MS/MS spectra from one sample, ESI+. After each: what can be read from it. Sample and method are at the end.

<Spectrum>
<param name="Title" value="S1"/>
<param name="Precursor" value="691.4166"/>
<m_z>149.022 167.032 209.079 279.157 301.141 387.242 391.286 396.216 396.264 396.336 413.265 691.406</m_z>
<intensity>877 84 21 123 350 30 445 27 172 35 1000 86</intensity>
<annotation>"C8H5O3+" "" "" "" "" "" "C24H39O4+" "" "" "" "" ""</annotation>
</Spectrum>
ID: C40H60NaO8+; most likely C40H60O8 as [M+Na]+. No structure assigned. Confidence 0.83. Retention 6.8 min.

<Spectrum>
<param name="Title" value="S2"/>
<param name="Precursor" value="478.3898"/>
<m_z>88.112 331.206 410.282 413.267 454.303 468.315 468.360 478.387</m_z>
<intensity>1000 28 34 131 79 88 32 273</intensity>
<annotation>"C5H14N+" "" "" "" "" "" "" "precursor"</annotation>
</Spectrum>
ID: Ion formula probably C29H52NO4+. Confidence 0.74. Retention 6.8 min.

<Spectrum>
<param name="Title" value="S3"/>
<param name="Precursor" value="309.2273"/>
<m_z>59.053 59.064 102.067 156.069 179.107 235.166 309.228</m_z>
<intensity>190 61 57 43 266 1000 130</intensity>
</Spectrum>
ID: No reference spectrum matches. Tentative formulas, best first: C16H29N4O2+ 0.09. Retention 6.9 min.

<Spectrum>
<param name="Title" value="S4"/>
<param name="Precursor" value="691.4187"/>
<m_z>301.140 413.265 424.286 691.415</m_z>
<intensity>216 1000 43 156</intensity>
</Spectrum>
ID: C40H60NaO8+; most likely C40H60O8 as [M+Na]+. No structure assigned. This scan alone may not settle the call. Confidence 0.74. Retention 7.0 min.
Structure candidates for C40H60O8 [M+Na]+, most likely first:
  CCC(C)C(=O)c1c(O)c(CC=C(C)C)c(O)c(C(CCCCC(C)C)c2c(O)c(CC=C(C)C)c(O)c(C(O)C(C)CC)c2O)c1O (in silico) (14%)
  something else (86%)

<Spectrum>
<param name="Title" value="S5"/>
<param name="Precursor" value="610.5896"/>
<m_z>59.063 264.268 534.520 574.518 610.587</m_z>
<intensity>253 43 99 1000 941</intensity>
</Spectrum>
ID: Likely inorganic or metal-containing ion. Confidence 0.80. Retention 7.0 min.

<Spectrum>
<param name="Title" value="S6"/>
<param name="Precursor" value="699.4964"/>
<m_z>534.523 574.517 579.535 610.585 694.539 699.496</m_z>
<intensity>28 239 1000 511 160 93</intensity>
<annotation>"" "" "C35H72NaO4+" "" "" "precursor"</annotation>
</Spectrum>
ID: C37H73NaO8P+; most likely C37H73O8P as [M+Na]+. No structure assigned. Confidence 0.89. Retention 7.0 min.

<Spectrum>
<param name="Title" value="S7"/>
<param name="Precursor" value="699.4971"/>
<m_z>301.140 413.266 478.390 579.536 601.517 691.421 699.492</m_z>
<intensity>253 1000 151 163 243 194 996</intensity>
<annotation>"" "C19H42O7P+" "" "C35H72NaO4+" "C37H70NaO4+ loss of H3PO4" "" "precursor"</annotation>
</Spectrum>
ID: A weak lead: PA 34:0, C37H73O8P, [M+Na]+. Confidence 0.50. Retention 7.3 min.

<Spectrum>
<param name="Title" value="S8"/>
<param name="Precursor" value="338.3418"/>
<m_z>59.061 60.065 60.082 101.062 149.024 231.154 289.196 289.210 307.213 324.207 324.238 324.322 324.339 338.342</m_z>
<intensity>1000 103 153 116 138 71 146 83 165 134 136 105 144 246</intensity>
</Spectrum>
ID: Ion formula probably C22H44NO+. The call may need more than this one scan. Some main peaks are unassigned, so the spectrum may be mixed. Retention 7.6 min.

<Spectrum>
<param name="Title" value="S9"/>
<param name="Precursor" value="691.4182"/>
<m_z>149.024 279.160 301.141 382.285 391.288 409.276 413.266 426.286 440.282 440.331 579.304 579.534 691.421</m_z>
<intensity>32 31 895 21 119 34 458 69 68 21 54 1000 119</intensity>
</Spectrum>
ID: Ion formula probably C40H60NaO8+. Confidence 0.68. Retention 7.6 min.

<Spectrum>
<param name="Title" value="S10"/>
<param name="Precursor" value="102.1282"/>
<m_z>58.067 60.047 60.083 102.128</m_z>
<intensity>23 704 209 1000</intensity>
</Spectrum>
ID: Ion formula probably C6H16N+. Retention 7.6 min.

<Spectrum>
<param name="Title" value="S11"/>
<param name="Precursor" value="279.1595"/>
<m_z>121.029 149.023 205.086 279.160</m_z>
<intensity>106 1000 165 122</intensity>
<annotation>"C7H5O2+" "C8H5O3+" "C12H13O3+ loss of C4H10O" "precursor"</annotation>
</Spectrum>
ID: Tentatively Dibutyl phthalate, CCCCOC(=O)c1ccccc1C(=O)OCCCC or a related isomer (C16H22O4, [M+H]+). Confidence 0.52. Retention 7.7 min.
Structure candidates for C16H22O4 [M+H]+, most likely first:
  Octyl hydrogen phthalate, CCCCCCCCOC(=O)c1ccccc1C(=O)O (30%)
  Dibutyl phthalate, CCCCOC(=O)c1ccccc1C(=O)OCCCC (10%)
  Diisobutyl phthalate, CC(C)COC(=O)c1ccccc1C(=O)OCC(C)C (5%)
  Butyl isobutyl phthalate, CCCCOC(=O)c1ccccc1C(=O)OCC(C)C (4%)
  something else (51%)

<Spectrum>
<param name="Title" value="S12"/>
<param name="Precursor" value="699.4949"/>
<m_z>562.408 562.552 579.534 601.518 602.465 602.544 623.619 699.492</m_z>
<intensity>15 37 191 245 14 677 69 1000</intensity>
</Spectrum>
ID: Ion formula probably C37H73NaO8P+. This scan alone may not settle the call. Retention 7.7 min.

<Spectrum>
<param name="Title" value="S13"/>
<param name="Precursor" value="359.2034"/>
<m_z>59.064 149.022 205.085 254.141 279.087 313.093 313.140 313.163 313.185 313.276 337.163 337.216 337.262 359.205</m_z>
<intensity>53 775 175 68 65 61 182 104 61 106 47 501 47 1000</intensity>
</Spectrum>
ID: Ion formula probably C16H32NaO7+. This ion alone may not settle the call. Retention 7.7 min.

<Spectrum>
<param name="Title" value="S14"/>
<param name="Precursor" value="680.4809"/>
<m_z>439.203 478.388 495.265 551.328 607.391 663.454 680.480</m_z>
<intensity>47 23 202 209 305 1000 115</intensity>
<annotation>"C26H32O4P+" "" "C30H40O4P+" "C34H48O4P+" "C38H56O4P+ loss of C4H11N" "C42H64O4P+ loss of NH3" "precursor"</annotation>
</Spectrum>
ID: [M+NH4]+ of C42H63O4P, probably Tris(2,4-di-tert-butylphenyl)phosphate, CC(C)(C)c1ccc(OP(=O)(Oc2ccc(C(C)(C)C)cc2C(C)(C)C)Oc2ccc(C(C)(C)C)cc2C(C)(C)C)c(C(C)(C)C)c1. Confidence 0.73. Retention 7.7 min.
Structure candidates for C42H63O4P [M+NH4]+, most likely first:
  Tris(2,4-di-tert-butylphenyl)phosphate, CC(C)(C)c1ccc(OP(=O)(Oc2ccc(C(C)(C)C)cc2C(C)(C)C)Oc2ccc(C(C)(C)C)cc2C(C)(C)C)c(C(C)(C)C)c1 (73%)
  tris(3,5-ditert-butylphenyl) phosphate, CC(C)(C)c1cc(OP(=O)(Oc2cc(C(C)(C)C)cc(C(C)(C)C)c2)Oc2cc(C(C)(C)C)cc(C(C)(C)C)c2)cc(C(C)(C)C)c1 (4%)
  something else (23%)

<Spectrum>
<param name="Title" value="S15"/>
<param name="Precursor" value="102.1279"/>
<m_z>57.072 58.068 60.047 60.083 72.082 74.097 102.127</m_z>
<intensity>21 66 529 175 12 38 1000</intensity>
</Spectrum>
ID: Ion formula probably C6H16N+. Retention 9.5 min.

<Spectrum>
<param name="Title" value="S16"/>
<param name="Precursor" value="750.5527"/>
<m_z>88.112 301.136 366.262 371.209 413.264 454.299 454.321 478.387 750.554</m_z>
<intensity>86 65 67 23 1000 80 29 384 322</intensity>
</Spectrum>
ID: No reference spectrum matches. Tentative formulas, best first: C43H76NO9+ 0.45. Low-mass fragments fit 88.112 C5H14N+. Retention 9.5 min.

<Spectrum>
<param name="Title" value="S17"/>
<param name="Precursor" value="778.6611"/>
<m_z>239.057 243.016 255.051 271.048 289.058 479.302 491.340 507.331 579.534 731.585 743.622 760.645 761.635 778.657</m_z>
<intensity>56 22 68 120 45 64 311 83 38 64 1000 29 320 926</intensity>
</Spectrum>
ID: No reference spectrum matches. No formula scored well. Neutral losses: NH3 to 761.635, H2O + NH3 to 743.622. Retention 9.6 min.

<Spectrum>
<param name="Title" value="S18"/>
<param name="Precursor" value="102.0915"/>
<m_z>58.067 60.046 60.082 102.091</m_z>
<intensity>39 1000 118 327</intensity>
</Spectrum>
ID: Ion formula probably C5H12NO+. Some main peaks are unassigned, so the spectrum may be mixed. Retention 16.5 min.

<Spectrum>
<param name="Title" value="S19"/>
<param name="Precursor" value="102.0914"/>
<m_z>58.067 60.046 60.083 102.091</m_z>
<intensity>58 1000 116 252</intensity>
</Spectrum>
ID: Ion formula probably C5H12NO+. Some main peaks are unassigned, so the spectrum may be mixed. Retention 16.7 min.

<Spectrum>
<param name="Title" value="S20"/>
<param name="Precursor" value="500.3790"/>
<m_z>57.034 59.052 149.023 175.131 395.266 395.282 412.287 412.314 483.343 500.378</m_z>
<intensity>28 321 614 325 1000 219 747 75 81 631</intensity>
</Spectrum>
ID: Ion formula C24H54NO9+; adduct and structure open. This scan alone may not settle the call. Retention 17.0 min.

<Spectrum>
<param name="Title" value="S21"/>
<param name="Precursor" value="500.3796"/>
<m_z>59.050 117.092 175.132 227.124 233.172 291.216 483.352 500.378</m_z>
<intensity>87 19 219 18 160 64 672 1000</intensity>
<annotation>"C3H7O+" "" "C9H19O3+" "" "C12H25O4+" "" "C24H51O9+ loss of NH3" "precursor"</annotation>
</Spectrum>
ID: Tentatively PPG (8), CC(O)COC(C)COC(C)COC(C)COC(C)COC(C)COC(C)COC(C)CO or a related isomer (C24H50O9, [M+NH4]+). Confidence 0.68. Retention 17.2 min.
Structure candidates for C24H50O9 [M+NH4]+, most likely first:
  PPG (8), CC(O)COC(C)COC(C)COC(C)COC(C)COC(C)COC(C)COC(C)CO (10%)
  CC(O)COC(C)COC(C)COC(C)COCC(C)OCC(C)OCC(C)OCC(C)O (7%)
  OCCCOCCCOCCCOCCCOCCCOCCCOCCCOCCCO (6%)
  something else (77%)

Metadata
Organism or sample type: Mus musculus
This injection: run type: standard; method: QTOF positive mode; material: lipid standards
Data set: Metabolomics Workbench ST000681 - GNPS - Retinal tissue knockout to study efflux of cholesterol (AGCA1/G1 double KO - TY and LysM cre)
